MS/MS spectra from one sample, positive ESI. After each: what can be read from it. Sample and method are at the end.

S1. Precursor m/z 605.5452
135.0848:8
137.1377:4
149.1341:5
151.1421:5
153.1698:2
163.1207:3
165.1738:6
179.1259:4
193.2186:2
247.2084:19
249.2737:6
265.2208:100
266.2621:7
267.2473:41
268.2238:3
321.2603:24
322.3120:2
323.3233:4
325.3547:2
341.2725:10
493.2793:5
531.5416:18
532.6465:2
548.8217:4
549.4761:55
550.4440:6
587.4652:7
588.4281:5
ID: Composition C39H73O4+; not identified further. A better scan would help confirm this. Retention 2319 s.

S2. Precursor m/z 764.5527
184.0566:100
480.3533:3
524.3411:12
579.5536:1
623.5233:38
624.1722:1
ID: Tentative composition C44H79NO7P+. Retention 2266 s.

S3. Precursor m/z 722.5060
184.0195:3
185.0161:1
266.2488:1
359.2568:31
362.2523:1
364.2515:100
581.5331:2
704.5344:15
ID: Composition C41H73NO7P+; not identified further. A better scan would help confirm this. Estimated probability 0.98. Retention 2390 s.
Peaks:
- m/z 359.2568 C23H35O3+

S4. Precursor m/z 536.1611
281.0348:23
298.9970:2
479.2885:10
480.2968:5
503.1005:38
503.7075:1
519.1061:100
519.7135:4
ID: Likely siloxane background ion. A better scan would help confirm this. Estimated probability 0.93. Retention 2527 s.

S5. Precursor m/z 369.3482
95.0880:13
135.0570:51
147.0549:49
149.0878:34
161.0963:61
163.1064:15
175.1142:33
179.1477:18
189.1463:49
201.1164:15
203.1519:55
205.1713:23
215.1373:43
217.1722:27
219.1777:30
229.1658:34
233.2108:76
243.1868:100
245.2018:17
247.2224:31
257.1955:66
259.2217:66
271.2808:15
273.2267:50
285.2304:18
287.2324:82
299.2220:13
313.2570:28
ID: Tentative composition C27H45+. A better scan would help confirm this. Some main peaks are unassigned, so the spectrum may be mixed. Retention 2414 s.

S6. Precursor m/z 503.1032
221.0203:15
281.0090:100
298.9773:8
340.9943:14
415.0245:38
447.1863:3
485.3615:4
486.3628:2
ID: Likely siloxane background ion. A better scan would help confirm this. Estimated probability 0.93. Retention 2480 s.

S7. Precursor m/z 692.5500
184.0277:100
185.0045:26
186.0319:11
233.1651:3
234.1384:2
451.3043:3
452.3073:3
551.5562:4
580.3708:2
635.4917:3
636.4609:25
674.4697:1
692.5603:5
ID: Tentative composition C38H79NO7P+. A better scan would help confirm this. Estimated probability 0.79. Retention 2421 s.
Peaks:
- m/z 184.0277 C8H9O3P+•
- m/z 692.5603 C38H79NO7P+ (precursor)

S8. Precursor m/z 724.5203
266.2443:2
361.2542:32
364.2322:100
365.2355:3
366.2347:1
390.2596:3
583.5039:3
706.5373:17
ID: Tentative composition C41H75NO7P+. A better scan would help confirm this. Retention 2525 s.

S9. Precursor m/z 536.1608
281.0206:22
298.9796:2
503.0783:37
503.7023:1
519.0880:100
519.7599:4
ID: Likely siloxane background ion. A better scan would help confirm this. Estimated probability 0.93. Retention 2462 s.

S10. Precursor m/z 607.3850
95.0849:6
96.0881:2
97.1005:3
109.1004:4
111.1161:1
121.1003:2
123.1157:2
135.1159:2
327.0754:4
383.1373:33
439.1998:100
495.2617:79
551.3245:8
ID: C38H56O4P+; most likely C38H55O4P as [M+H]+. No structure assigned. Estimated probability 0.86. Retention 2329 s.
Possible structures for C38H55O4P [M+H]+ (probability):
- CC(C)(C)c1ccc(OP(=O)(Oc2ccc(C(C)(C)C)cc2C(C)(C)C)Oc2ccc(C(C)(C)C)cc2C(C)(C)C)cc1 (in silico) (0.16)
- (2-tert-butylphenyl) bis(2,4-ditert-butylphenyl) phosphate, CC(C)(C)c1ccc(OP(=O)(Oc2ccccc2C(C)(C)C)Oc2ccc(C(C)(C)C)cc2C(C)(C)C)c(C(C)(C)C)c1 (0.04)
- other (0.80)
Peaks:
- m/z 95.0849 C7H11+
- m/z 383.1373 C22H24O4P+
- m/z 439.1998 C26H32O4P+ (loss of C12H24)
- m/z 495.2617 C30H40O4P+ (loss of C8H16)
- m/z 551.3245 C34H48O4P+ (loss of C4H8)

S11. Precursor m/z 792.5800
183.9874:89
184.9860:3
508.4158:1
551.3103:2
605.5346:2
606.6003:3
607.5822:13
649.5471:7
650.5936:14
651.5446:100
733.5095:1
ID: Tentative composition C46H83NO7P+. A better scan would help confirm this. Retention 2364 s.

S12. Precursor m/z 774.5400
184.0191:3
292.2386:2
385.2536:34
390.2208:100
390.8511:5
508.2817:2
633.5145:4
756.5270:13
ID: Tentative composition C45H77NO7P+. A better scan would help confirm this. Retention 2492 s.

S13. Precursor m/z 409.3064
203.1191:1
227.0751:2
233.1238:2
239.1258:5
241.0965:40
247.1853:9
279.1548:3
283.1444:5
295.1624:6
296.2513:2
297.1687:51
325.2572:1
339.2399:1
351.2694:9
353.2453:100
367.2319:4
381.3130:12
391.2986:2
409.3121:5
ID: Tentative composition C28H41O2+. Estimated probability 0.70. Retention 2440 s.
Possible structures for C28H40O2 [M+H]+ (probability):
- CC(C)(C)C1=CC(=C2C=C(C(C)(C)C)C(=O)C(C(C)(C)C)=C2)C=C(C(C)(C)C)C1=O (0.43)
- CC(C)(C)C1=CC(=C2C=C(C(C)(C)C)C(=O)C(C(C)(C)C)=C2)C(=O)C(C(C)(C)C)=C1 (0.05)
- CC(C)(C)C1=CC(=C2C(C(C)(C)C)=CC(=O)C=C2C(C)(C)C)C=C(C(C)(C)C)C1=O (0.04)
- other (0.48)
Peaks:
- m/z 353.2453 C24H33O2+ (loss of C4H8)
- m/z 381.3130 C27H41O+ (loss of CO)

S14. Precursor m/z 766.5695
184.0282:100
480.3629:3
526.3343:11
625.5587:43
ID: Tentative composition C44H81NO7P+. A better scan would help confirm this. Retention 2477 s.

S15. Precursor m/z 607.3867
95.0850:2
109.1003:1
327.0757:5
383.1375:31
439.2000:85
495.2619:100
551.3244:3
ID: C38H56O4P+; most likely C38H55O4P as [M+H]+. No structure assigned. Estimated probability 0.87. Retention 2405 s.
Possible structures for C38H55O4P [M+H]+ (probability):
- CC(C)(C)c1ccc(OP(=O)(Oc2ccc(C(C)(C)C)cc2C(C)(C)C)Oc2ccc(C(C)(C)C)cc2C(C)(C)C)cc1 (in silico) (0.16)
- (2-tert-butylphenyl) bis(2,4-ditert-butylphenyl) phosphate, CC(C)(C)c1ccc(OP(=O)(Oc2ccccc2C(C)(C)C)Oc2ccc(C(C)(C)C)cc2C(C)(C)C)c(C(C)(C)C)c1 (0.04)
- other (0.80)
Peaks:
- m/z 327.0757 C18H16O4P+
- m/z 383.1375 C22H24O4P+
- m/z 439.2000 C26H32O4P+ (loss of C12H24)
- m/z 495.2619 C30H40O4P+ (loss of C8H16)

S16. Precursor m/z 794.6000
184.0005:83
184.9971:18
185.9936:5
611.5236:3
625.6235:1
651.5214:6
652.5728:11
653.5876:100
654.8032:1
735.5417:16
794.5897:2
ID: Composition C46H85NO7P+; not identified further. A better scan would help confirm this. Retention 2433 s.

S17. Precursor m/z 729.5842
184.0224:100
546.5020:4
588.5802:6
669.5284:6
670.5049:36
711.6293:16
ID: Tentative composition C41H82N2O6P+. A better scan would help confirm this. Retention 2275 s.

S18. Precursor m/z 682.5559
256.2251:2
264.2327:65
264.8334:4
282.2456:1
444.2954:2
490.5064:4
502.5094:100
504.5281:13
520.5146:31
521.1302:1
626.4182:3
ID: Likely inorganic or metal-containing ion. Estimated probability 0.80. Retention 2316 s.

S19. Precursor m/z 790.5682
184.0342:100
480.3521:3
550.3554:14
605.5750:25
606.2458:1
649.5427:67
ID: Tentative composition C46H81NO7P+. A better scan would help confirm this. Some main peaks are unassigned, so the spectrum may be mixed. Retention 2389 s.

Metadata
Organism: Homo sapiens
Acquired on: LTQ Orbitrap Velos
Preparation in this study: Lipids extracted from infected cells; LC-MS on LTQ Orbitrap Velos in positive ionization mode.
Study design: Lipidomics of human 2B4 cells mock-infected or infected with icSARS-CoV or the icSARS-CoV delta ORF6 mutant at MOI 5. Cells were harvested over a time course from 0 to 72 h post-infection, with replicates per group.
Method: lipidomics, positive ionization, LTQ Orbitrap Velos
Time: 12 h post-infection
Treatment: mock infection
Dose: MOI 5
Strain: 2B4
Material: cells
Project: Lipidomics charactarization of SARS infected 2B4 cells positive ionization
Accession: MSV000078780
